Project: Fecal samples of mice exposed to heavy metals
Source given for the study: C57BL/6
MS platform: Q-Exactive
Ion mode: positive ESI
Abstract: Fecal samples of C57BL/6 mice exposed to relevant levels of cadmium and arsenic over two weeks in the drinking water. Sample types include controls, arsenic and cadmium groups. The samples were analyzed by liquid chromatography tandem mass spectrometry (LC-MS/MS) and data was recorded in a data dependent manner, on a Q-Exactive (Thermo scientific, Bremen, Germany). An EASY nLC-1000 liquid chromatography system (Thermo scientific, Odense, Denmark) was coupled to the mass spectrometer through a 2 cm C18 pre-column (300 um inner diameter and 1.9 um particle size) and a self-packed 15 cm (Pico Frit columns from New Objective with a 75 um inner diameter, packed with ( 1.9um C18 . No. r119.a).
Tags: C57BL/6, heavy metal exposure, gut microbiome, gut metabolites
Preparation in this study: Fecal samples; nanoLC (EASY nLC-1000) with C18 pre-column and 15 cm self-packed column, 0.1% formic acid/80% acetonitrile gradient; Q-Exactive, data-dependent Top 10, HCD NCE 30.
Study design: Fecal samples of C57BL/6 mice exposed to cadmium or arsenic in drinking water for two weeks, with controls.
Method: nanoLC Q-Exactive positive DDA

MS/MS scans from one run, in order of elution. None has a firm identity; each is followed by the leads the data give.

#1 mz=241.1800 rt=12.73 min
above 25% of base peak: m/z 99.081 [C6H11O+]; 71.086 [C5H11+]; 121.102 [C9H13+]; 205.159 [C14H21O+ loss of 2 H2O]; 107.086 [C8H11+]; 95.086 [C7H11+]; 177.128 [C12H17O+ loss of C2H8O2]; 223.169 [C14H23O2+ loss of H2O]; 93.070 [C7H9+]; 81.071 [C6H9+]; 205.123; 123.081 [C8H11O+]; 177.164 [C13H21+ loss of CH2O2 + H2O]; 135.117 [C10H15+]
5-25%: m/z 195.138 [C12H19O2+ loss of C2H6O]; 139.112 [C9H15O+]; 159.117 [C12H15+ loss of C2H10O3]; 109.102 [C8H13+]; 187.149 [C14H19+ loss of 3 H2O]; 223.134; 135.081; 165.092; 99.045 [C5H7O2+]; 113.060 [C6H9O2+]; 109.065 [C7H9O+]; 67.055 [C5H7+]; 119.086 [C9H11+]; 149.096; 79.055 [C6H7+]; 111.081 [C7H11O+]; 137.096 [C9H13O+]; 97.065 [C6H9O+]; 145.102 [C11H13+ loss of C3H12O3]; 69.071 [C5H9+]; 149.133 [C11H17+ loss of C3H8O3]; 163.149 [C12H19+ loss of C2H6O3]
Interpretation: A weak lead: FA 14:2;O, C14H24O3, [M+H]+. Estimated probability 0.55.

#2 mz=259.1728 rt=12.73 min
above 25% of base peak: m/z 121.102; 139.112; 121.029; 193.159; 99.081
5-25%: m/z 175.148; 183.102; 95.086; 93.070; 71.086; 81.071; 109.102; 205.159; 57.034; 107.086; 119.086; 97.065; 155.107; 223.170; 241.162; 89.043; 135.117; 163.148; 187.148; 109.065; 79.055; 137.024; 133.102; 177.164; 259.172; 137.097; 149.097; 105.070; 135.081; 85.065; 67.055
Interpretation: Ion formula probably C13H24NO4+. The selected precursor is its M+1 isotope peak. Estimated probability 0.69.

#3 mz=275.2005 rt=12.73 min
above 25% of base peak: m/z 275.201 [C18H27O2+ precursor]; 169.086; 133.101 [C10H13+]; 109.065 [C7H9O+]; 119.086 [C9H11+]; 147.117 [C11H15+]; 105.070 [C8H9+]; 91.055 [C7H7+]; 95.086 [C7H11+]; 81.071 [C6H9+]
5-25%: m/z 145.101 [C11H13+]; 131.086 [C10H11+]; 93.071 [C7H9+]; 107.086 [C8H11+]; 165.055; 121.102 [C9H13+]; 159.117 [C12H15+]; 109.102 [C8H13+]; 257.191 [C18H25O+ loss of H2O]; 67.055 [C5H7+]; 123.081 [C8H11O+]; 69.071 [C5H9+]; 79.055 [C6H7+]; 99.081 [C6H11O+]; 163.112 [C11H15O+]; 173.133 [C13H17+]; 149.097 [C10H13O+]; 161.133 [C12H17+]; 137.060 [C8H9O2+]; 83.086 [C6H11+]; 147.044 [C9H7O2+]; 135.117 [C10H15+]; 97.065 [C6H9O+]; 141.091 [C8H13O2+]; 135.081 [C9H11O+]; 239.181 [C18H23+ loss of 2 H2O]
Interpretation: Composition C18H27O2+; not identified further. Likely class: Fatty Acyls. Estimated probability 1.00.

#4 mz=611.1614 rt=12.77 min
above 25% of base peak: m/z 181.050 [C9H9O4+]
5-25%: m/z 179.071 [C10H11O3+]; 137.060 [C8H9O2+]
Interpretation: Ion formula probably C27H31O16+. Estimated probability 0.73.

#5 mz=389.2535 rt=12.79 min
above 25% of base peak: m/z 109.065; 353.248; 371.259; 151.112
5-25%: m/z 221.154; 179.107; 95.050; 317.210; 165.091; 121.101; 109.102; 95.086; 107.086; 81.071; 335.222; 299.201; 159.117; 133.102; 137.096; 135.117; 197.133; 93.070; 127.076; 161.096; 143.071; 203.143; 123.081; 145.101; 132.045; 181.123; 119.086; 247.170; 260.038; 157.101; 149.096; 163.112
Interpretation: Mass differences fit 3 H2O to 335.222. By mass alone: 159.117 C12H15+, 157.101 C12H13+, 145.101 C11H13+, 135.117 C10H15+, 133.102 C10H13+, 121.101 C9H13+, 119.086 C9H11+, 109.102 C8H13+, 107.086 C8H11+, 95.086 C7H11+, 95.050 C6H7O+, 93.070 C7H9+, 81.071 C6H9+. Formula: undetermined. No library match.

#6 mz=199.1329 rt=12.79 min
above 25% of base peak: m/z 163.112 [C11H15O+ loss of 2 H2O]; 140.047; 107.086 [C8H11+ loss of C3H8O3]; 181.123 [C11H17O2+ loss of H2O]; 135.117 [C10H15+ loss of CH2O2 + H2O]; 69.071 [C5H9+]; 121.102 [C9H13+ loss of C2H6O3]; 139.112 [C9H15O+ loss of C2H4O2]; 81.071 [C6H9+]; 93.070 [C7H9+]; 145.102 [C11H13+ loss of 3 H2O]; 95.086 [C7H11+]; 123.081 [C8H11O+ loss of C3H8O2]; 111.081 [C7H11O+ loss of C4H8O2]; 111.117 [C8H15+ loss of C3H4O3]; 153.128 [C10H17O+ loss of CH2O2]; 95.050 [C6H7O+]
5-25%: m/z 97.065 [C6H9O+]; 109.065 [C7H9O+ loss of C4H10O2]; 155.070 [C8H11O3+ loss of C3H8]; 85.029 [C4H5O2+]; 83.086 [C6H11+]; 71.050 [C4H7O+]; 85.065 [C5H9O+]; 123.044; 139.076 [C8H11O2+ loss of C3H8O]; 109.102 [C8H13+ loss of C3H6O3]; 79.055 [C6H7+]; 153.092 [C9H13O2+ loss of C2H6O]; 135.080 [C9H11O+ loss of C2H8O2]; 181.088; 69.034 [C4H5O+]; 55.055 [C4H7+]; 171.101 [C9H15O3+ loss of C2H4]; 105.070 [C8H9+ loss of C3H10O3]; 57.071 [C4H9+]
Interpretation: Likely formula C11H18O3 ([M+H]+, ion C11H19O3+). Estimated probability 0.84.

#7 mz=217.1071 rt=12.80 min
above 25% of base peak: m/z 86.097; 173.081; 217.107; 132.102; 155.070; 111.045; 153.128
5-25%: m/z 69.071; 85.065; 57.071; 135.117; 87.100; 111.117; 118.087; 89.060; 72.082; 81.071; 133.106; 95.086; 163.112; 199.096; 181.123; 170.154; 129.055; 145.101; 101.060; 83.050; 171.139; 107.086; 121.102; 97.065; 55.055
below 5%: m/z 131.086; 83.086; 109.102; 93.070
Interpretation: Mass differences fit C5H8O4 to 85.065. By mass alone: 111.117 C8H15+, 107.086 C8H11+, 101.060 C5H9O2+, 97.065 C6H9O+, 95.086 C7H11+, 89.060 C4H9O2+, 86.097 C5H12N+, 85.065 C5H9O+, 83.050 C5H7O+, 81.071 C6H9+, 72.082 C4H10N+, 69.071 C5H9+, 57.071 C4H9+, 55.055 C4H7+. Possible markers: 86.097 (leucine or isoleucine immonium). Formula: undetermined. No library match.

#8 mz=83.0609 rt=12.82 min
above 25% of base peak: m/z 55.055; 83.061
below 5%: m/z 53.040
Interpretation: Likely formula C4H6N2 ([M+H]+, ion C4H7N2+).

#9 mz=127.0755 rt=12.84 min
above 25% of base peak: m/z 109.102; 81.071 [C6H9+ loss of CH2O2]; 67.055 [C5H7+ loss of C2H4O2]; 109.065 [C7H9O+ loss of H2O]
5-25%: m/z 69.071 [C5H9+ loss of C2H2O2]; 79.055 [C6H7+ loss of CH4O2]; 127.076 [C7H11O2+ precursor]; 85.065 [C5H9O+ loss of C2H2O]; 71.050 [C4H7O+ loss of C3H4O]; 57.034 [C3H5O+ loss of C4H6O]; 109.029; 81.034 [C5H5O+ loss of C2H6O]; 57.071 [C4H9+ loss of C3H2O2]; 83.050 [C5H7O+ loss of C2H4O]; 55.055 [C4H7+ loss of C3H4O2]; 99.081 [C6H11O+ loss of CO]
below 5%: m/z 87.045 [C4H7O2+ loss of C3H4]; 69.034 [C4H5O+ loss of C3H6O]; 85.029 [C4H5O2+ loss of C3H6]; 53.040; 83.087
Interpretation: Likely formula C7H10O2 ([M+H]+, ion C7H11O2+). Estimated probability 0.88.

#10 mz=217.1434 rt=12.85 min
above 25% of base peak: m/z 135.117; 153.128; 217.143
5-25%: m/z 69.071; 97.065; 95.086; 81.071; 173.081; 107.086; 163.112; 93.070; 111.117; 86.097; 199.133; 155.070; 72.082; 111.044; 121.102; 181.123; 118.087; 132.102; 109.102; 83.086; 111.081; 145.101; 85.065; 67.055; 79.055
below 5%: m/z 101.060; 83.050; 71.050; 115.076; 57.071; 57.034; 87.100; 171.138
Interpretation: Mass differences fit H2O to 199.133, 3 H2O to 163.112, CH2O2 + H2O to 153.128. By mass alone: 111.117 C8H15+, 109.102 C8H13+, 97.065 C6H9O+, 95.086 C7H11+, 86.097 C5H12N+, 85.065 C5H9O+, 83.086 C6H11+, 81.071 C6H9+, 72.082 C4H10N+, 69.071 C5H9+, 67.055 C5H7+. Formula: undetermined. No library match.

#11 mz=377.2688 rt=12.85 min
above 25% of base peak: m/z 341.248 [C23H33O2+ loss of 2 H2O]; 159.117 [C12H15+]; 323.237 [C23H31O+ loss of 3 H2O]
5-25%: m/z 359.259 [C23H35O3+ loss of H2O]; 81.071 [C6H9+]; 161.133 [C12H17+]; 133.101 [C10H13+]; 145.102 [C11H13+]; 105.070 [C8H9+]; 121.102 [C9H13+]; 147.117 [C11H15+]; 95.086 [C7H11+]; 199.149 [C15H19+]; 107.086 [C8H11+]; 109.102 [C8H13+]; 173.133 [C13H17+]; 305.227 [C23H29+ loss of H8O4]; 281.226 [C21H29+ loss of C2H8O4]; 93.070 [C7H9+]; 299.237 [C21H31O+ loss of C2H6O3]; 135.117 [C10H15+]; 119.086 [C9H11+]; 131.086 [C10H11+]; 213.164 [C16H21+]; 179.107 [C11H15O2+]; 187.115; 109.065 [C7H9O+]; 201.129 [C14H17O+]; 149.133 [C11H17+]; 175.148 [C13H19+]; 95.050 [C6H7O+]; 171.117 [C13H15+]; 185.133 [C14H17+]; 116.071; 229.122; 123.117 [C9H15+]
Interpretation: [M+H-H2O]+ of C23H38O5; best candidate, uncertain: Norcholic acid, CC(CC(=O)O)C1CCC2C3C(O)CC4CC(O)CCC4(C)C3CC(O)C12C. Likely class: Steroids and steroid derivatives. Estimated probability 0.57.
Structure candidates, most likely first: Norcholic acid, CC(CC(=O)O)C1CCC2C3C(O)CC4CC(O)CCC4(C)C3CC(O)C12C as [M+H-H2O]+: 0.57 | Noravicholic acid, CC(CC(=O)O)C1C(O)CC2C3C(O)CC4CC(O)CCC4(C)C3CCC21C as [M+H-H2O]+: 0.06 | CC(CC(=O)O)C1CCC2C3C=CC4CC(O)CCC4(C)C3CC(O)C12C as [M+H]+: 0.05 | Norhyocholic acid, CC(CC(=O)O)C1CCC2C3C(O)C(O)C4CC(O)CCC4(C)C3CCC12C as [M+H-H2O]+: 0.03 | not listed: 0.29

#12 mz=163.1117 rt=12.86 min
above 25% of base peak: m/z 163.112 [C11H15O+ precursor]; 89.060
5-25%: m/z 57.071 [C4H9+]; 145.101 [C11H13+ loss of H2O]; 107.086 [C8H11+ loss of C3H4O]; 55.055 [C4H7+]; 121.065 [C8H9O+ loss of C3H6]; 121.102 [C9H13+ loss of C2H2O]; 135.117 [C10H15+ loss of CO]; 107.071; 93.070 [C7H9+ loss of C4H6O]; 117.070 [C9H9+ loss of C2H6O]; 79.055 [C6H7+ loss of C5H8O]; 81.071 [C6H9+ loss of C5H6O]; 105.070 [C8H9+ loss of C3H6O]; 135.081 [C9H11O+ loss of C2H4]; 101.097; 145.065; 83.086 [C6H11+ loss of C5H4O]; 73.065 [C4H9O+ loss of C7H6]; 91.055 [C7H7+ loss of C4H8O]
below 5%: m/z 131.049; 109.065 [C7H9O+ loss of C4H6]; 127.076; 95.086 [C7H11+ loss of C4H4O]; 67.055 [C5H7+ loss of C6H8O]; 119.086 [C9H11+ loss of C2H4O]; 69.034 [C4H5O+ loss of C7H10]; 71.050 [C4H7O+ loss of C7H8]; 57.034 [C3H5O+]; 146.024; 85.029; 107.050 [C7H7O+ loss of C4H8]; 95.050; 69.071; 85.065
Interpretation: Composition C11H15O+; not identified further. Estimated probability 1.00.

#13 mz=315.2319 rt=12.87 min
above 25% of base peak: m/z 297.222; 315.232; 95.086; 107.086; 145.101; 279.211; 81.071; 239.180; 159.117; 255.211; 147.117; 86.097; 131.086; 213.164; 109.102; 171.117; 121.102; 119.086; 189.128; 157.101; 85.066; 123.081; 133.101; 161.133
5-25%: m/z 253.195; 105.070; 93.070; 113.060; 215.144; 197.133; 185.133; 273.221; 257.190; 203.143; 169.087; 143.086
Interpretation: Mass differences fit H2O to 297.222, 2 H2O to 279.211, C2H2O to 273.221, C2H4O2 to 255.211. By mass alone: 171.117 C13H15+, 161.133 C12H17+, 159.117 C12H15+, 157.101 C12H13+, 147.117 C11H15+, 145.101 C11H13+, 143.086 C11H11+, 133.101 C10H13+, 131.086 C10H11+, 121.102 C9H13+, 119.086 C9H11+, 113.060 C6H9O2+, 109.102 C8H13+, 107.086 C8H11+, 105.070 C8H9+, 95.086 C7H11+, 93.070 C7H9+, 86.097 C5H12N+, 85.066 C5H9O+, 81.071 C6H9+. Possible markers: 86.097 (leucine or isoleucine immonium). Formula: undetermined. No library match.

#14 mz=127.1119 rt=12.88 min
above 25% of base peak: m/z 81.071 [C6H9+ loss of C2H6O]; 109.102 [C8H13+ loss of H2O]; 109.065; 67.055 [C5H7+ loss of C3H8O]
5-25%: m/z 85.065 [C5H9O+ loss of C3H6]; 69.071 [C5H9+ loss of C3H6O]; 71.050 [C4H7O+ loss of C4H8]; 79.055 [C6H7+ loss of C2H8O]; 109.029; 57.034 [C3H5O+ loss of C5H10]; 81.034; 127.112 [C8H15O+ precursor]; 57.071 [C4H9+ loss of C4H6O]; 99.081 [C6H11O+ loss of C2H4]; 83.050 [C5H7O+ loss of C3H8]; 55.055 [C4H7+ loss of C4H8O]
below 5%: m/z 87.045; 85.029; 69.034; 99.045; 53.039; 83.086
Interpretation: Likely formula C8H14O ([M+H]+, ion C8H15O+). Estimated probability 0.86.

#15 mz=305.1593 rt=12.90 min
above 25% of base peak: m/z 97.065 [C6H9O+]; 305.158 [C14H25O7+ precursor]; 125.060 [C7H9O2+]; 230.126; 95.086 [C7H11+]; 109.065 [C7H9O+]; 71.050 [C4H7O+]
5-25%: m/z 113.060 [C6H9O2+]; 229.123; 81.071 [C6H9+]; 109.102 [C8H13+]; 123.081 [C8H11O+]; 155.107 [C9H15O2+]; 121.101 [C9H13+]; 69.071 [C5H9+]; 99.045 [C5H7O2+]; 107.086 [C8H11+]; 95.050 [C6H7O+]; 123.117 [C9H15+]; 135.117 [C10H15+]; 93.070 [C7H9+]; 149.133 [C11H17+]; 79.055 [C6H7+]; 119.086 [C9H11+]; 67.055 [C5H7+]; 111.081 [C7H11O+]; 83.086 [C6H11+]; 115.076 [C6H11O2+]; 97.102 [C7H13+]; 147.117 [C11H15+]; 163.149 [C12H19+]
below 5%: m/z 151.076 [C9H11O2+]; 133.101 [C10H13+]; 137.133 [C10H17+]; 287.166; 55.055 [C4H7+]
Interpretation: Ion formula probably C14H25O7+. Estimated probability 0.63.

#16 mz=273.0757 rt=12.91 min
above 25% of base peak: m/z 123.044 [C7H7O2+]; 273.077 [C15H13O5+ precursor]; 179.034 [C9H7O4+ loss of C6H6O]; 255.065; 107.050 [C7H7O+]; 151.039 [C8H7O3+]
5-25%: m/z 227.071 [C14H11O3+ loss of CH2O2]; 195.138; 95.050 [C6H7O+]; 149.133; 153.019 [C7H5O4+]; 219.139; 123.081; 95.086; 121.102; 81.071; 113.060; 109.102; 237.185; 125.096; 107.086; 177.128
below 5%: m/z 237.149; 159.117; 163.039 [C9H7O3+]; 245.081 [C14H13O4+ loss of CO]; 93.071 [C7H9+]; 191.143; 97.065; 135.117; 71.050; 173.133; 209.154; 67.055; 181.123; 163.112
Interpretation: [M+H]+ of C15H12O5; a weak lead is BIDD:ER0071, O=C1c2c(O)cc(O)cc2OCC1c1ccc(O)cc1 or something close to it. Estimated probability 0.51.
Structure candidates for C15H12O5 [M+H]+, most likely first: BIDD:ER0071, O=C1c2c(O)cc(O)cc2OCC1c1ccc(O)cc1: 0.34 | 6-Hydroxydihydrodaidzein, O=C1c2cc(O)c(O)cc2OCC1c1ccc(O)cc1: 0.19 | 6,7-dihydroxy-3-(4-hydroxyphenyl)-3,4-dihydrochromen-2-one, O=C1Oc2cc(O)c(O)cc2CC1c1ccc(O)cc1: 0.09 | 7,8-dihydroxy-3-(4-hydroxyphenyl)-3,4-dihydrochromen-2-one, O=C1Oc2c(ccc(O)c2O)CC1c1ccc(O)cc1: 0.07 | 8-Hydroxydihydrodaidzein, O=C1c2ccc(O)c(O)c2OCC1c1ccc(O)cc1: 0.07 | not listed: 0.24
